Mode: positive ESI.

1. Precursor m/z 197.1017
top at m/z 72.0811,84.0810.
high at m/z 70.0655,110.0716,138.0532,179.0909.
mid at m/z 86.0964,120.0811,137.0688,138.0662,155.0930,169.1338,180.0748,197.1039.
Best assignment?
[M+Na]+ of C6H14N4O2; a weak lead is Arginine, NC(N)=NCCCC(N)C(=O)O or something close to it. Class: Carboxylic acids and derivatives. A better scan would help confirm this. Confidence 0.63. RT 37 s.
Peak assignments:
70.0655 C4H8N+ loss of C2H6N3NaO2
72.0811 C4H10N+ loss of C2H4N3NaO2
84.0810 C5H10N+ loss of CH4N3NaO2
86.0964 C5H12N+ loss of CH2N3NaO2
110.0716 C5H8N3+ loss of CH6NNaO2
137.0688 C5H10N2NaO+ loss of CH4N2O
138.0532 C5H9NNaO2+ loss of CH5N3
138.0662 C6H8N3O+ loss of H6NNaO
155.0930 C6H11N4O+ loss of H3NaO
179.0909 C6H12N4NaO+ loss of H2O
180.0748 C6H11N3NaO2+ loss of NH3
Candidates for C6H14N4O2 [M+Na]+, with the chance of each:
Arginine, NC(N)=NCCCC(N)C(=O)O: 37%
other: 63%

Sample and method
Sample origin: Alistipes finegoldii
Acquired on: Q Exactive
Medium: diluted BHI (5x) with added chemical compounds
Time: 120 h
Extract: methanol-water (1:1)
Setting: anaerobic culture
Method: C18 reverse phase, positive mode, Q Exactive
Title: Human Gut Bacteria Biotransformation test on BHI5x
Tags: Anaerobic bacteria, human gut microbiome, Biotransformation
